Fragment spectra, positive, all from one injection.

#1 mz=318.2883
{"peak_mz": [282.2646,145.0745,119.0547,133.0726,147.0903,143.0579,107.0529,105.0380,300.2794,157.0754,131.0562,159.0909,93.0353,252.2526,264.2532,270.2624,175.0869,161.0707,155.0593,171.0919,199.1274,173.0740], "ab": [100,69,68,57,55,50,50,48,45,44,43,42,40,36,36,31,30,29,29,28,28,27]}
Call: Unassigned. RT 283 s.

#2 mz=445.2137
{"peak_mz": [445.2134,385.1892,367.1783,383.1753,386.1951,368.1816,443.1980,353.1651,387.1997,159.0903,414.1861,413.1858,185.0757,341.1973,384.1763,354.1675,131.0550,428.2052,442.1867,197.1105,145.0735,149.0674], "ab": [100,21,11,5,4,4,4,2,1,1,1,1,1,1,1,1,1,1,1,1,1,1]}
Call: Tentative formulas, best first: C24H30FN2O5+ (score 0.12, explains 64%). RT 287 s.

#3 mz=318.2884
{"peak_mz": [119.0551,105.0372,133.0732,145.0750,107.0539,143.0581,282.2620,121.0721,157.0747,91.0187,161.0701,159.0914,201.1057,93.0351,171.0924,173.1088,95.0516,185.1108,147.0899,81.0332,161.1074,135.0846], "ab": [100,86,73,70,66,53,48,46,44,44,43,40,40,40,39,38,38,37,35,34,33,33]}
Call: Low-mass fragments fit 81.0332 C5H5O+. RT 286 s.

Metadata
Species: Sarcophyton glaucum
Acquired on: maXis
Sample metadata: setting: Peleliu; extract: dichloromethane-methanol (1:1); latitude and longitude as deposited: 6.98 N, 134.22 E; material: soft coral crude extract; strain: S. glaucum clade F; method: C18 reverse phase, ESI positive, maXis
Dataset: Sarcophyton coral samples from Palau
Accession: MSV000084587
